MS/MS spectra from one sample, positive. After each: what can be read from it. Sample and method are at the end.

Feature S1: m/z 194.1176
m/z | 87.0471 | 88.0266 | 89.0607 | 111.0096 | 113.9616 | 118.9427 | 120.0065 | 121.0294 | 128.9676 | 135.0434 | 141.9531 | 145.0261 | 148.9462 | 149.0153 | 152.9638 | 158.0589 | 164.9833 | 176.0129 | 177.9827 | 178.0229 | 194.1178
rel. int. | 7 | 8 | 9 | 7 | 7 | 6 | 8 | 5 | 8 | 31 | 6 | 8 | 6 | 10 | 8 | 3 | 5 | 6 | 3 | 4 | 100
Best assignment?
Tentative composition C11H16NO2+. Eluted at 82 s.

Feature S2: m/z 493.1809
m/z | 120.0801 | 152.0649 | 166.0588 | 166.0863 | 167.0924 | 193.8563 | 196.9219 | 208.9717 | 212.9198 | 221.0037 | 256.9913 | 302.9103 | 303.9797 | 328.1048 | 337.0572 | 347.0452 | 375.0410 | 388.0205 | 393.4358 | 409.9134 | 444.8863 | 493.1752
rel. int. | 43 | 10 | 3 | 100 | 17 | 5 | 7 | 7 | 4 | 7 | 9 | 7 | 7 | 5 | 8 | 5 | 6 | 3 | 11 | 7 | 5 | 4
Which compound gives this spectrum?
Tentative composition C22H26N6NaO6+. This ion alone may not settle the call. Eluted at 68 s.
Peak formulas, by exact mass: 120.0801 C8H10N+; 166.0863 C9H12NO2+; 493.1752 C22H26N6NaO6+ precursor

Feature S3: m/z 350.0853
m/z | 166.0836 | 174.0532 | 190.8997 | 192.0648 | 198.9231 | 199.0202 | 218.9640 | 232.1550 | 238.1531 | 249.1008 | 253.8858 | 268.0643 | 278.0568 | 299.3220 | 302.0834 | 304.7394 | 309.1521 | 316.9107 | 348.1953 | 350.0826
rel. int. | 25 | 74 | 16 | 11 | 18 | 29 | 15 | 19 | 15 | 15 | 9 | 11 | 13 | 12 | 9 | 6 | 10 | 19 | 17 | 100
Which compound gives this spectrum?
Composition C14H17NNaO8+; not identified further. A better scan would help confirm this. Eluted at 71 s.

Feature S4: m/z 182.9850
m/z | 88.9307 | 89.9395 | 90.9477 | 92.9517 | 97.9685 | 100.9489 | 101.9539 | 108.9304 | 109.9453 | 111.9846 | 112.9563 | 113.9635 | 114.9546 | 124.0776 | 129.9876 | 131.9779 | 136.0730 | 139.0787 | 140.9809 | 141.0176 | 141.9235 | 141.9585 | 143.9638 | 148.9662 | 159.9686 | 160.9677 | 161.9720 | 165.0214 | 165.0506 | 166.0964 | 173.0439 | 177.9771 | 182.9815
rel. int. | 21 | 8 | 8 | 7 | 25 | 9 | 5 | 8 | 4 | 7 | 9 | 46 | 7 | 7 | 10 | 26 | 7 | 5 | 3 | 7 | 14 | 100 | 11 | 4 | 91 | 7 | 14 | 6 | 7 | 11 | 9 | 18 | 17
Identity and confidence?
Likely inorganic or metal-containing ion. Eluted at 79 s.

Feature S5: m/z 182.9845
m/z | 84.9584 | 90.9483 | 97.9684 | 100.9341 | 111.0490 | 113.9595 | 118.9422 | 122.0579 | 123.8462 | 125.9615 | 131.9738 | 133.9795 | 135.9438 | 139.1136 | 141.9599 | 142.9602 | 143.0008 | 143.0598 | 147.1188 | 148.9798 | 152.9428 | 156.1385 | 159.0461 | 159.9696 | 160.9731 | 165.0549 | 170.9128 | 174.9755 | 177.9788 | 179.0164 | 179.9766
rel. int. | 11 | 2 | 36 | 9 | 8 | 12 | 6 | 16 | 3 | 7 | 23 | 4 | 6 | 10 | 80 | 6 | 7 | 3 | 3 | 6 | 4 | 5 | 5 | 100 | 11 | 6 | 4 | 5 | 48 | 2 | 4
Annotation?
Likely inorganic or metal-containing ion. Eluted at 75 s.

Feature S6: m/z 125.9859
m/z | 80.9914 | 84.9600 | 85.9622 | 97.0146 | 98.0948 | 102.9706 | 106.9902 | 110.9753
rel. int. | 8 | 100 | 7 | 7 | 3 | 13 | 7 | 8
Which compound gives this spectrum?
Likely calcium adduct ion: CaC3H4NO2+. Eluted at 68 s.

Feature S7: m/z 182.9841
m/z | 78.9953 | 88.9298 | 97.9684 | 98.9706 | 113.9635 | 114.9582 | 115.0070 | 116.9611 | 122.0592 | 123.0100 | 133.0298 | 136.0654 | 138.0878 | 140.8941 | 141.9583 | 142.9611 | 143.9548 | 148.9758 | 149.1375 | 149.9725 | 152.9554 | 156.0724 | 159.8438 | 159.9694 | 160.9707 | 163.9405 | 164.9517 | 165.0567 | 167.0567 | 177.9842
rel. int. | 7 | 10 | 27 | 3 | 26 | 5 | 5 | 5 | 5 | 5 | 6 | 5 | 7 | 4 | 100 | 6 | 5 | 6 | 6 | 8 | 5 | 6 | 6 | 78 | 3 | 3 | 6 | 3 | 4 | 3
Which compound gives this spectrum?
Likely inorganic or metal-containing ion. Eluted at 80 s.

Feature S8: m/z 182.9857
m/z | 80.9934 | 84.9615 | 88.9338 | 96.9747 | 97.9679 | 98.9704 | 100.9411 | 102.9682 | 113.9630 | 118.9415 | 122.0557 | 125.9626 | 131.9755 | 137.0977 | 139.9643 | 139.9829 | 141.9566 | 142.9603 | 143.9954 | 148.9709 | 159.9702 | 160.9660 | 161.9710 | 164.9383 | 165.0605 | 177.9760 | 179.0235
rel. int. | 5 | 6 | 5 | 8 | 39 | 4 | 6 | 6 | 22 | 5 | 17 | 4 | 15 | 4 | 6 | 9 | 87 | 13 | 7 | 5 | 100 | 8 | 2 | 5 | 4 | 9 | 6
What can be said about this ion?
Likely inorganic or metal-containing ion. Eluted at 76 s.

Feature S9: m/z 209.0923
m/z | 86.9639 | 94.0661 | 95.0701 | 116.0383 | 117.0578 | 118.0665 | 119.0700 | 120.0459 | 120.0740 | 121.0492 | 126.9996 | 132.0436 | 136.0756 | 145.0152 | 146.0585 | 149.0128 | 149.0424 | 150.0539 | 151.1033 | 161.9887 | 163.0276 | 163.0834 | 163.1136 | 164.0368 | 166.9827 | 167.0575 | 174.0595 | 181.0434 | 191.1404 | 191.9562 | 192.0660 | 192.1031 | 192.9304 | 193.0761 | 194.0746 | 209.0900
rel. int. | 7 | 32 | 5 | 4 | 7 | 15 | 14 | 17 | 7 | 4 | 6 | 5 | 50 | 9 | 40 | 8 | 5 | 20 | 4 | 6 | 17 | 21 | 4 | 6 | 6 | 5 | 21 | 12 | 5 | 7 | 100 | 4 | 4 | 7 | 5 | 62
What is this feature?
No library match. Formula: undetermined. Mass differences fit NH3 to 192.0660. By mass alone: 136.0756 C8H10NO+, 119.0700 C5H11O3+. Eluted at 61 s.

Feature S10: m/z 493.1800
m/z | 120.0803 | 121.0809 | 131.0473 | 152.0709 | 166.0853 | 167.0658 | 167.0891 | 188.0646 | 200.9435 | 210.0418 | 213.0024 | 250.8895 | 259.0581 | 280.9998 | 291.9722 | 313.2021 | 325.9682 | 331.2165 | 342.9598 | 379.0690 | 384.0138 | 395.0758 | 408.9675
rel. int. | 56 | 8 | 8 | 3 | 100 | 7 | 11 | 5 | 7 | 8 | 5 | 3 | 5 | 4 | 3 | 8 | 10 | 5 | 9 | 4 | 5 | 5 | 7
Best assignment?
Tentative composition C22H26N6NaO6+. This ion alone may not settle the call. Eluted at 69 s.
Peak formulas, by exact mass: 120.0803 C8H10N+; 131.0473 C7H8NaO+; 166.0853 C9H12NO2+; 188.0646 C4H11N3NaO4+; 313.2021 C18H25N4O+

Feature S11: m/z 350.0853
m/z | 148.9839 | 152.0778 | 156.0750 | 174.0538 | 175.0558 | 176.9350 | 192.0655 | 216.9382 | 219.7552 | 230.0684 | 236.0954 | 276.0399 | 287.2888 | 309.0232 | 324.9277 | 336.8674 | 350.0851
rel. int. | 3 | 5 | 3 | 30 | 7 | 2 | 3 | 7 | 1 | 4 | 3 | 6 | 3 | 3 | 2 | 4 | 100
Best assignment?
[M+Na]+ of C14H17NO8; a weak lead is Acetaminophen glucuronide, CC(=O)Nc1ccc(OC2OC(C(=O)O)C(O)C(O)C2O)cc1 or something close to it. Eluted at 78 s.

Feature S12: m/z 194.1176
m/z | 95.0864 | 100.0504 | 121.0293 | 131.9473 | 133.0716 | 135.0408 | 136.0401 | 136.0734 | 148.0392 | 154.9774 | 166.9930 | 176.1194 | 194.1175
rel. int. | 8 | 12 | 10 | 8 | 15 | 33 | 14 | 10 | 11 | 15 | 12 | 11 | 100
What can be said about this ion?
Composition C11H16NO2+; not identified further. A better scan would help confirm this. Eluted at 84 s.

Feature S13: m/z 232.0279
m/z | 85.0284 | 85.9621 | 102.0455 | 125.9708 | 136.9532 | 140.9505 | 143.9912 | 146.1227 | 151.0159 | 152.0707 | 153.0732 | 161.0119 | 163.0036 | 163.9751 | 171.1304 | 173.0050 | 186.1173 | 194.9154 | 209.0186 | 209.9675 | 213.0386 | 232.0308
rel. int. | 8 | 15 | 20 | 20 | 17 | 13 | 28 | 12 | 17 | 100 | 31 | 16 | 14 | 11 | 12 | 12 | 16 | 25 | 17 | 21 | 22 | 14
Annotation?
[M+H]+ of C8H9NO5S; a weak lead is Paracetamol sulfate, CC(=O)Nc1ccc(OS(=O)(=O)O)cc1 or something close to it. Eluted at 79 s.

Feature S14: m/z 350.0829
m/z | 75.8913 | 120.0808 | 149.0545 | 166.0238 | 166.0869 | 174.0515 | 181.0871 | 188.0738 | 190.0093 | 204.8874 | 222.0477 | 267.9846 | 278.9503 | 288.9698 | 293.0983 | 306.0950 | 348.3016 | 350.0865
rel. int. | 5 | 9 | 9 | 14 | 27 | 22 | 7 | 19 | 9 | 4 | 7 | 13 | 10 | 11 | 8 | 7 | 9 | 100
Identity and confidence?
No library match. Formula: undetermined. Mass differences fit C6H8O6 to 174.0515. By mass alone: 166.0238 C6H4N3O3+, 120.0808 C8H10N+. Eluted at 70 s.

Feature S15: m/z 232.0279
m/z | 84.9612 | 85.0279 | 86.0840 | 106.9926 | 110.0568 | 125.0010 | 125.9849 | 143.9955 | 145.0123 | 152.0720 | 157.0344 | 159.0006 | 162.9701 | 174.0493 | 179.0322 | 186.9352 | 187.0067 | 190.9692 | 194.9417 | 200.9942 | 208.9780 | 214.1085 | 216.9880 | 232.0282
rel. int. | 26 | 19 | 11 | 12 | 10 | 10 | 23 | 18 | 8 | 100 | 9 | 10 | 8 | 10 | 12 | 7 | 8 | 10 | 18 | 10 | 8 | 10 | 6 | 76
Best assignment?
Tentative composition C8H10NO5S+. Eluted at 80 s.

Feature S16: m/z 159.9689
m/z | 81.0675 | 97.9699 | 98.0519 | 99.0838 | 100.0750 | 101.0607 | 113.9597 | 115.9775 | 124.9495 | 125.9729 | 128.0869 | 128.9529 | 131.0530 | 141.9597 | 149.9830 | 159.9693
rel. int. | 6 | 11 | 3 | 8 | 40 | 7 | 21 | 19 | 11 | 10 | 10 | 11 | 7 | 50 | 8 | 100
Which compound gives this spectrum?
Likely inorganic or metal-containing ion. A better scan would help confirm this. Eluted at 77 s.

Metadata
Sample origin: Homo sapiens
Mass spectrometer: maXis 4G
Preparation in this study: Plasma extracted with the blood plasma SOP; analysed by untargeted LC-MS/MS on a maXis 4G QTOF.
Clinical group: liver cirrhosis
Material: blood plasma
Project: Nobel twin study blood plasma
Keywords: blood, serum, twins, NAFLD, Cirrhosis
